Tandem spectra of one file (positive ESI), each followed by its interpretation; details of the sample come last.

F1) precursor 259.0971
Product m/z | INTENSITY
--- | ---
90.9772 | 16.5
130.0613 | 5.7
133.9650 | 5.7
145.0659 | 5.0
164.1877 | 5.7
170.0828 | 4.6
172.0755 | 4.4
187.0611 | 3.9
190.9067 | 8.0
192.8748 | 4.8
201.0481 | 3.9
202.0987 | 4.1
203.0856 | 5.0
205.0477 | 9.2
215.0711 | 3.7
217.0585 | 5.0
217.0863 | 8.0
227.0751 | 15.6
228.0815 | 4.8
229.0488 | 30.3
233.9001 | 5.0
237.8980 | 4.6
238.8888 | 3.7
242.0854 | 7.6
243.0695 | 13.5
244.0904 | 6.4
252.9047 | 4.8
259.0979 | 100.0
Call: Likely formula C15H14O4 ([M+H]+, ion C15H15O4+). It comes off at 792 s.

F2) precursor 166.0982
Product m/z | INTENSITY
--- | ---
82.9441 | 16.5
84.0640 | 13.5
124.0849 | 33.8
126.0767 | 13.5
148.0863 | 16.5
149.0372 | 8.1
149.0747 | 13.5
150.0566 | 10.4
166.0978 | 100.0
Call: Ion formula probably C8H12N3O+. This scan alone may not settle the call. It comes off at 792 s.

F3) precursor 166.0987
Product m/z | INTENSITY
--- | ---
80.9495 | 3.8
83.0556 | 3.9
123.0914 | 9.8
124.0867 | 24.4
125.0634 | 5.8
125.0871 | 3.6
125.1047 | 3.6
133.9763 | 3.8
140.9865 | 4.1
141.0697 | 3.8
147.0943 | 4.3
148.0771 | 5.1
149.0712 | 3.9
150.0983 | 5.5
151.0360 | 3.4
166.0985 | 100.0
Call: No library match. No formula scored well. Mass differences fit NH3 to 149.0712. Fragments with one fitting formula: 124.0867 C6H10N3+, 123.0914 C7H11N2+. It comes off at 797 s.

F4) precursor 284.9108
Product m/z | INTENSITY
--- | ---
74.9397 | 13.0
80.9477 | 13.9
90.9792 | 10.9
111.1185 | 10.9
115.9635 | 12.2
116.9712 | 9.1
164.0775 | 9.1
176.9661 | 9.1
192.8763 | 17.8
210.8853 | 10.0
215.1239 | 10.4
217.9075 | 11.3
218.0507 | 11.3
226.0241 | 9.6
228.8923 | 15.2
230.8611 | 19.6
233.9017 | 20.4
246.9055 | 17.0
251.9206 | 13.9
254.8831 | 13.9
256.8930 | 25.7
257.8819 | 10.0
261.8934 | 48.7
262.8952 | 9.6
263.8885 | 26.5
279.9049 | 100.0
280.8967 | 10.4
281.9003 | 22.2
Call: Likely inorganic or metal-containing ion. Estimated probability 0.65. It comes off at 799 s.

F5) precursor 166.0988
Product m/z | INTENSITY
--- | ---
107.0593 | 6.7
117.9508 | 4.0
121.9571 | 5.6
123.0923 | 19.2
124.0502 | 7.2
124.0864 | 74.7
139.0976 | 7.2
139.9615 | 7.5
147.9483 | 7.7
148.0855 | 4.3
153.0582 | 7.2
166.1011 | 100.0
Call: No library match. No formula scored well. Mass differences fit HNCO to 123.0923. Fragments with one fitting formula: 124.0502 C5H6N3O+, 123.0923 C7H11N2+. It comes off at 799 s.

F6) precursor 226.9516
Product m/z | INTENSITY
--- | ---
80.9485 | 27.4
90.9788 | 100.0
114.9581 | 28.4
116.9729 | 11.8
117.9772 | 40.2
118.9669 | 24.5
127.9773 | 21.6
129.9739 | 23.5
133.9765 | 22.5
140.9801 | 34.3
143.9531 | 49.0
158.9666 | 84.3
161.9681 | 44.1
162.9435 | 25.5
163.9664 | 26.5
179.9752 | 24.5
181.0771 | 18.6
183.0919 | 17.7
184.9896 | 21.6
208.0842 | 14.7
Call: Likely inorganic or metal-containing ion. Estimated probability 0.65. It comes off at 802 s.

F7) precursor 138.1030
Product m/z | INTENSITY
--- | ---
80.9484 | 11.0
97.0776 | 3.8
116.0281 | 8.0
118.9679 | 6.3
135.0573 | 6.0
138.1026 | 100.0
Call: Ion formula probably C7H12N3+. This scan alone may not settle the call. It comes off at 804 s.

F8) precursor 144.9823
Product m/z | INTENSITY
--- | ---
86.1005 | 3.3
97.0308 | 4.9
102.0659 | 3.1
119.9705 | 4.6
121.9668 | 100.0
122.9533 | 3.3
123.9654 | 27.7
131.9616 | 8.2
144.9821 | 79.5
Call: Likely inorganic or metal-containing ion. Estimated probability 0.80. It comes off at 804 s.

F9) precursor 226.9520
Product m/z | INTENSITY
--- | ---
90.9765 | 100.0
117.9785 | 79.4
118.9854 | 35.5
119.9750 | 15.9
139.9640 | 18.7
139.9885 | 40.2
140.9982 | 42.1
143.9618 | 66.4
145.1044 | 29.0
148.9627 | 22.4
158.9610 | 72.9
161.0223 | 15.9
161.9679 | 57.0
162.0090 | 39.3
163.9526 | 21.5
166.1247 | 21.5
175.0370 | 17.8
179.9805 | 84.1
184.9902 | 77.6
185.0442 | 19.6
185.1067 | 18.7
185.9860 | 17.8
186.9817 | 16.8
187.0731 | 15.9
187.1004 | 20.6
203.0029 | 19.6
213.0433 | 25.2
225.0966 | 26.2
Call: Likely inorganic or metal-containing ion. This scan alone may not settle the call. Estimated probability 0.78. It comes off at 804 s.

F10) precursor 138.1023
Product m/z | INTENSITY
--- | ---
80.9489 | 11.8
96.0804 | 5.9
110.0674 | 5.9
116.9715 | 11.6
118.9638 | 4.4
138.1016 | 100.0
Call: Composition C7H12N3+; not identified further. This scan alone may not settle the call. It comes off at 807 s.

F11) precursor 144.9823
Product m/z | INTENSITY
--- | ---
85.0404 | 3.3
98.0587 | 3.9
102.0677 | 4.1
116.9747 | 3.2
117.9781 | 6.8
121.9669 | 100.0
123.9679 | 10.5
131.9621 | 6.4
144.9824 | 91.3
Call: Likely inorganic or metal-containing ion. Estimated probability 0.80. It comes off at 807 s.

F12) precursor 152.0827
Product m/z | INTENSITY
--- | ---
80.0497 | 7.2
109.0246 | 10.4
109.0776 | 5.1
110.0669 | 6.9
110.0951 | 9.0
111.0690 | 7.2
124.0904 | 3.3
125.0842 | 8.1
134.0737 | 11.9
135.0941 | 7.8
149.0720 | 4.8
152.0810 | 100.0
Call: Ion formula probably C7H10N3O+. This scan alone may not settle the call. It comes off at 808 s.

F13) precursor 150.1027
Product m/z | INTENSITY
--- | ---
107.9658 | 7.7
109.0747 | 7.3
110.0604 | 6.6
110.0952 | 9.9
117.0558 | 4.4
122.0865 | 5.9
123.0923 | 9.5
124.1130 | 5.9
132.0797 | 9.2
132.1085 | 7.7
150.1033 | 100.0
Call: Composition C8H12N3+; not identified further. This scan alone may not settle the call. It comes off at 810 s.

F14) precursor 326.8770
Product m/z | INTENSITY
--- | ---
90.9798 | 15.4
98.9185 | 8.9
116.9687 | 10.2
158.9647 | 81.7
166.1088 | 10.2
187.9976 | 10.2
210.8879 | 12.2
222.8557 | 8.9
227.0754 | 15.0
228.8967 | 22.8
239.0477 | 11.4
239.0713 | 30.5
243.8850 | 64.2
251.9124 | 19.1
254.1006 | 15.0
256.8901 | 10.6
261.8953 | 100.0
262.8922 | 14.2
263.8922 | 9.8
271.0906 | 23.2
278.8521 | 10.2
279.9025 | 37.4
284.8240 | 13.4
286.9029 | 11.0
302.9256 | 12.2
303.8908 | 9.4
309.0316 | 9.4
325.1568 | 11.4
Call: Likely inorganic or metal-containing ion. Estimated probability 0.65. It comes off at 810 s.

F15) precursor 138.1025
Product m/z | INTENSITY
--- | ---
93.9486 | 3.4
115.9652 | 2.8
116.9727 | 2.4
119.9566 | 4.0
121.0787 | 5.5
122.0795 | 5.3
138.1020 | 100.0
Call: Ion formula probably C7H12N3+. It comes off at 813 s.

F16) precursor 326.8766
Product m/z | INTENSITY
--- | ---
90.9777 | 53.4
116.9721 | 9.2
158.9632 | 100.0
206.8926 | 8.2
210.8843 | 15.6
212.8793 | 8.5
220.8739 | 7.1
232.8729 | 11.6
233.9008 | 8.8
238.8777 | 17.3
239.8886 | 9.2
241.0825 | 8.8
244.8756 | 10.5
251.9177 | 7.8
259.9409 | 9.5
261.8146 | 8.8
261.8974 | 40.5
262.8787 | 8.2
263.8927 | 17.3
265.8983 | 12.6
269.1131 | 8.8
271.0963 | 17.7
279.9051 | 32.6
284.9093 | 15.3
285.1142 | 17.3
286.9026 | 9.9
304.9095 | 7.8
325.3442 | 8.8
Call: Likely inorganic or metal-containing ion. Estimated probability 0.65. It comes off at 815 s.

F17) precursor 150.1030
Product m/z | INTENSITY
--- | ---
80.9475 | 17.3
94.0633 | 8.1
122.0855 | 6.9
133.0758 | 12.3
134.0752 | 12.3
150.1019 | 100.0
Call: Composition C8H12N3+; not identified further. This scan alone may not settle the call. It comes off at 821 s.

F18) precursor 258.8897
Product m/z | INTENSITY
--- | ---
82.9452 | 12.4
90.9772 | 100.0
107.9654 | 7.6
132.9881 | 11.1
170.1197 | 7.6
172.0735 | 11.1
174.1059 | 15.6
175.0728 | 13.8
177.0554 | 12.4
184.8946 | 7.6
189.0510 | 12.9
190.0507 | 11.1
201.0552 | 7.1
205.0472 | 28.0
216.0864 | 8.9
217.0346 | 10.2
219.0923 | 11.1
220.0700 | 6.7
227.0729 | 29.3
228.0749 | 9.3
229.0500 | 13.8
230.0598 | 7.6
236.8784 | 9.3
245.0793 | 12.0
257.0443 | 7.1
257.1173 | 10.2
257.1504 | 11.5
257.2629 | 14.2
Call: Likely inorganic or metal-containing ion. This scan alone may not settle the call. Estimated probability 0.78. It comes off at 823 s.

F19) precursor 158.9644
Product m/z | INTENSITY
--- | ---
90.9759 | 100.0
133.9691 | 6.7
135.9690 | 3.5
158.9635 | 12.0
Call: Reads as salt cluster ion (C2H2O4Na3+). This scan alone may not settle the call. Estimated probability 0.95. It comes off at 826 s.

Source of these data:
Source: Citrus sinensis
MS platform: maXis 4G
Preparation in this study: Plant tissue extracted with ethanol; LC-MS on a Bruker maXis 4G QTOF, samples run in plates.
This injection: genotype: rootstock: Swingle; hlb disease rating: 5; material: Leaf; strain: Valencia
Title: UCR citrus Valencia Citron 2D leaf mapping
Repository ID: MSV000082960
